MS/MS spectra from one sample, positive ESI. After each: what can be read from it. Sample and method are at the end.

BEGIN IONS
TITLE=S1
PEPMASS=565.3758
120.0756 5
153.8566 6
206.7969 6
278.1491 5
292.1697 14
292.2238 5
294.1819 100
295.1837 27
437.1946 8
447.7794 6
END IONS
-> Ion formula probably C36H50N2NaO2+. Another ion of the same compound would help confirm this. It comes off at 375 s.
Peaks: 278.1491 C17H21NNaO+; 292.1697 C20H22NO+

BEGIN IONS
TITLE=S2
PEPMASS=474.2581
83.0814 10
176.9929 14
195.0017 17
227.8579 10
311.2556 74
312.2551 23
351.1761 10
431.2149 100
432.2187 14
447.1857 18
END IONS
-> Likely the lipid LPE 16:1 (C21H42NO7P, [M+Na]+). It comes off at 377 s.
Peaks: 195.0017 C3H9NaO6P+; 431.2149 C19H37NaO7P+

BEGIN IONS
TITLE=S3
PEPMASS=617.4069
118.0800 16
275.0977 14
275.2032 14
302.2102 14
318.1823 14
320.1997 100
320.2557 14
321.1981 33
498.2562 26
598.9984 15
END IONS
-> C40H54N2NaO2+; most likely C20H27NO as [2M+Na]+. No structure assigned. Another ion of the same compound would help confirm this. It comes off at 396 s.

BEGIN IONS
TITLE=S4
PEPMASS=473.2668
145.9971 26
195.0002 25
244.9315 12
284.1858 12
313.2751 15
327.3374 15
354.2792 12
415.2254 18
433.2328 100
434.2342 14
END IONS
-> Ion formula probably C22H43NaO7P+. Another ion of the same compound would help confirm this. It comes off at 404 s.

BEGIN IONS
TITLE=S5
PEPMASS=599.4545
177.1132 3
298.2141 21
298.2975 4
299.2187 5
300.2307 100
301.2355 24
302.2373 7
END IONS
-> Ion formula probably C40H59N2O2+. It comes off at 422 s.
Peaks: 298.2141 C20H28NO+; 300.2307 C20H30NO+

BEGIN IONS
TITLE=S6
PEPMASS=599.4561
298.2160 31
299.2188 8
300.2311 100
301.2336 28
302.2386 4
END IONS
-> Ion formula probably C40H59N2O2+. It comes off at 423 s.
Peaks: 298.2160 C20H28NO+; 300.2311 C20H30NO+

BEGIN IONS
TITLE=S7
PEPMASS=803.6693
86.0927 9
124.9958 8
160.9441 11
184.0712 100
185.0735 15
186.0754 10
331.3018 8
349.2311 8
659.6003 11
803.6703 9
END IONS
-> Ion formula probably C45H92N2O7P+. It comes off at 424 s.

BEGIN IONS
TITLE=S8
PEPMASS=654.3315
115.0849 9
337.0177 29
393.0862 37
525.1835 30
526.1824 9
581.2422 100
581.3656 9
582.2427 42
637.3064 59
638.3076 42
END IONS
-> Ion formula probably C33H54NO8P2+. This spectrum alone may not be enough to confirm it. It comes off at 521 s.
Ranked candidates for C33H50O8P2 [M+NH4]+: CC(C)(C)c1ccc(OP2(=O)OCC3(CO2)COP(=O)(Oc2ccc(C(C)(C)C)cc2C(C)(C)C)OC3)c(C(C)(C)C)c1: 0.34; other: 0.66
Peaks: 393.0862 C15H23O8P2+; 581.2422 C29H43O8P2+; 637.3064 C33H51O8P2+

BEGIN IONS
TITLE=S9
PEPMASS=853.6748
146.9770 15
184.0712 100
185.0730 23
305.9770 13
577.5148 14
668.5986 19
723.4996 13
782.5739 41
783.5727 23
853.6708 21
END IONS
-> Ion formula probably C49H94N2O7P+. It comes off at 540 s.
Peaks: 668.5986 C44H78NO3+

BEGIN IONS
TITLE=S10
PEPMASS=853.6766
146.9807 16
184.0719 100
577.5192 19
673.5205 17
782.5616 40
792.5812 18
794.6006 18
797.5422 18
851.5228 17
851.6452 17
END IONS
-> Ion formula probably C49H94N2O7P+. It comes off at 548 s.
Peaks: 673.5205 C37H74N2O6P+; 794.6006 C46H85NO7P+

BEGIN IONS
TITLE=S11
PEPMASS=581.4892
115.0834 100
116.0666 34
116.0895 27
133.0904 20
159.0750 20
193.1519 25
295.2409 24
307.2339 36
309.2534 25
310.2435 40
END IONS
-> Unassigned. It comes off at 556 s.

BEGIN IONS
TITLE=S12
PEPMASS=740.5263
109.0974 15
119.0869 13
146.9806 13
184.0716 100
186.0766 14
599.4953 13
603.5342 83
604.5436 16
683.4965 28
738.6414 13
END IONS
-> Ion formula probably C41H75NO8P+. Class: Glycerophospholipids. It comes off at 589 s.
Peaks: 603.5342 C39H71O4+; 683.4965 C39H72O7P+

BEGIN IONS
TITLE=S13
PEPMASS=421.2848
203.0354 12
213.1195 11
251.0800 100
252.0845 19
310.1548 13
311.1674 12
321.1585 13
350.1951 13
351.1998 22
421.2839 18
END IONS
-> Ion formula probably C27H37N2O2+. It comes off at 622 s.
Ranked candidates for C27H36N2O2 [M+H]+: CCCCC(CC)CNc1ccc(NCCC(C)C)c2c1C(=O)c1ccccc1C2=O: 0.14; 1-(2-ethylhexylamino)-4-(pentylamino)anthracene-9,10-dione, CCCCCNc1ccc(NCC(CC)CCCC)c2c1C(=O)c1ccccc1C2=O: 0.07; other: 0.79
Peaks: 251.0800 C15H11N2O2+; 321.1585 C20H21N2O2+; 421.2839 C27H37N2O2+ precursor

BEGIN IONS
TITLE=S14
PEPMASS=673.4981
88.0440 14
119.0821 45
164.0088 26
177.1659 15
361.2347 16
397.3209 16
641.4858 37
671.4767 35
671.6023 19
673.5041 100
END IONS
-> Ion formula probably C39H70NaO7+. Another ion of the same compound would help confirm this. It comes off at 626 s.

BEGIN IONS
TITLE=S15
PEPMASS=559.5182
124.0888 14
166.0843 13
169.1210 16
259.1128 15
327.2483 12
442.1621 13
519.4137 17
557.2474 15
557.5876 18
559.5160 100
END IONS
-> Composition C34H68N2NaO2+; not identified further. Another ion of the same compound would help confirm this. It comes off at 630 s.

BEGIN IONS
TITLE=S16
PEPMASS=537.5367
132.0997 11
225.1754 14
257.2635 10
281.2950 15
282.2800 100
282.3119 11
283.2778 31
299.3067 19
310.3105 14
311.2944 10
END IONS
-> C34H69N2O2+; most likely C34H68N2O2 as [M+H]+. No structure assigned. A better scan would help confirm this. It comes off at 632 s.
Ranked candidates for C34H68N2O2 [M+H]+: N-[2-(hexadecanoylamino)ethyl]hexadecanamide, CCCCCCCCCCCCCCCC(=O)NCCNC(=O)CCCCCCCCCCCCCCC: 0.24; 2-hexyl-N-[2-(2-hexyldecanoylamino)ethyl]decanamide, CCCCCCCCC(CCCCCC)C(=O)NCCNC(=O)C(CCCCCC)CCCCCCCC: 0.03; other: 0.73
Peaks: 281.2950 C18H37N2+; 282.2800 C18H36NO+; 299.3067 C18H39N2O+; 310.3105 C20H40NO+; 311.2944 C20H39O2+

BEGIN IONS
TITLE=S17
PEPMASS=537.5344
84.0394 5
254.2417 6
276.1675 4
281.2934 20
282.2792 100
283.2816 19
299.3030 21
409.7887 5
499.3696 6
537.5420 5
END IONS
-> Tentatively N-[2-(hexadecanoylamino)ethyl]hexadecanamide, CCCCCCCCCCCCCCCC(=O)NCCNC(=O)CCCCCCCCCCCCCCC or a related isomer (C34H68N2O2, [M+H]+). It comes off at 636 s.
Ranked candidates for C34H68N2O2 [M+H]+: N-[2-(hexadecanoylamino)ethyl]hexadecanamide, CCCCCCCCCCCCCCCC(=O)NCCNC(=O)CCCCCCCCCCCCCCC: 0.65; other: 0.35
Peaks: 281.2934 C18H37N2+; 282.2792 C18H36NO+; 299.3030 C18H39N2O+

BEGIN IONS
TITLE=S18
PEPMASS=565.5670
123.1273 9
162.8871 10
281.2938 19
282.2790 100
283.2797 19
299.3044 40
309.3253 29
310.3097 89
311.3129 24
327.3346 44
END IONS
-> Tentatively N-[2-(hexadecanoylamino)ethyl]octadecanamide, CCCCCCCCCCCCCCCCCC(=O)NCCNC(=O)CCCCCCCCCCCCCCC or a related isomer (C36H72N2O2, [M+H]+). It comes off at 639 s.
Ranked candidates for C36H72N2O2 [M+H]+: N-[2-(hexadecanoylamino)ethyl]octadecanamide, CCCCCCCCCCCCCCCCCC(=O)NCCNC(=O)CCCCCCCCCCCCCCC: 0.70; other: 0.30
Peaks: 281.2938 C18H37N2+; 282.2790 C18H36NO+; 299.3044 C18H39N2O+; 309.3253 C20H41N2+; 310.3097 C20H40NO+; 327.3346 C20H43N2O+

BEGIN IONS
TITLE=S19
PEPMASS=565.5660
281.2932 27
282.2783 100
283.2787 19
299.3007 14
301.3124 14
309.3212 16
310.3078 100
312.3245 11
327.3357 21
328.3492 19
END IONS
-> Tentatively N-[2-(hexadecanoylamino)ethyl]octadecanamide, CCCCCCCCCCCCCCCCCC(=O)NCCNC(=O)CCCCCCCCCCCCCCC or a related isomer (C36H72N2O2, [M+H]+). It comes off at 643 s.
Ranked candidates for C36H72N2O2 [M+H]+: N-[2-(hexadecanoylamino)ethyl]octadecanamide, CCCCCCCCCCCCCCCCCC(=O)NCCNC(=O)CCCCCCCCCCCCCCC: 0.67; other: 0.33
Peaks: 281.2932 C18H37N2+; 282.2783 C18H36NO+; 310.3078 C20H40NO+; 312.3245 C20H42NO+; 327.3357 C20H43N2O+

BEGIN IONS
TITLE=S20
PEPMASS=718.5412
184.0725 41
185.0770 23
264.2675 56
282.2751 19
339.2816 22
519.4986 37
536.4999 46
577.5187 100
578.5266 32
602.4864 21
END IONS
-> Ion formula probably C39H77NO8P+. Class: Glycerophospholipids. It comes off at 647 s.
Peaks: 264.2675 C18H34N+; 536.4999 C34H66NO3+; 577.5187 C37H69O4+; 578.5266 C33H73NO4P+; 602.4864 C34H69NO5P+

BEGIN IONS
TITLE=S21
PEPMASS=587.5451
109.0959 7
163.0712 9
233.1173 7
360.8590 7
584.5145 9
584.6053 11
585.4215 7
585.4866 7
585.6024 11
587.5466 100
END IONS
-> Ion formula probably C36H72N2NaO2+. Another ion of the same compound would help confirm this. It comes off at 663 s.

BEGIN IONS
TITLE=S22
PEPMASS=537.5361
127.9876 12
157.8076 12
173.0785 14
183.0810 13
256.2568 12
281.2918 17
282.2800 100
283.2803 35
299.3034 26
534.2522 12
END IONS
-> Ion formula probably C34H69N2O2+. It comes off at 668 s.

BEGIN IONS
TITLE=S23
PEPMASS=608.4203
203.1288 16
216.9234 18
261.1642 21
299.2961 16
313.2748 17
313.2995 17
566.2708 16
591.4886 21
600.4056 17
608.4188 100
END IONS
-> Ion formula probably C36H60NNaO3P+. Another ion of the same compound would help confirm this. It comes off at 705 s.

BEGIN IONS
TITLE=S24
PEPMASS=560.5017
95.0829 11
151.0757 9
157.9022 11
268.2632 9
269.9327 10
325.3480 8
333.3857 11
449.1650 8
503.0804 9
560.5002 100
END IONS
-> Composition C34H67NNaO3+; not identified further. Another ion of the same compound would help confirm this. It comes off at 754 s.

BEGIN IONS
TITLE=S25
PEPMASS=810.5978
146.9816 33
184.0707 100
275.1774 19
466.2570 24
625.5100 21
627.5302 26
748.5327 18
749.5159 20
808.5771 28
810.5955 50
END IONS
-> Ion formula probably C46H85NO8P+. It comes off at 757 s.

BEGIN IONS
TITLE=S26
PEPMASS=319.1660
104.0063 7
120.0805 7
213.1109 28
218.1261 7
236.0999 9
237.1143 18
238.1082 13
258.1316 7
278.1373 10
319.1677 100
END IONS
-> By mass alone: 120.0805 C8H10N+. Commonly read as 120.0805 (phenylalanine immonium), though other structures fit. It comes off at 791 s.

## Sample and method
Source given for the study: Homo sapiens
Instrument: maXis
Preparation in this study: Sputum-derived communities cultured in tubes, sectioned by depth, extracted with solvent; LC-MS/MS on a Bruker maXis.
Treatment: untreated
Material: sputum culture section
Data set: 3D WinCF Tubes
Tags: cystic fibrosis
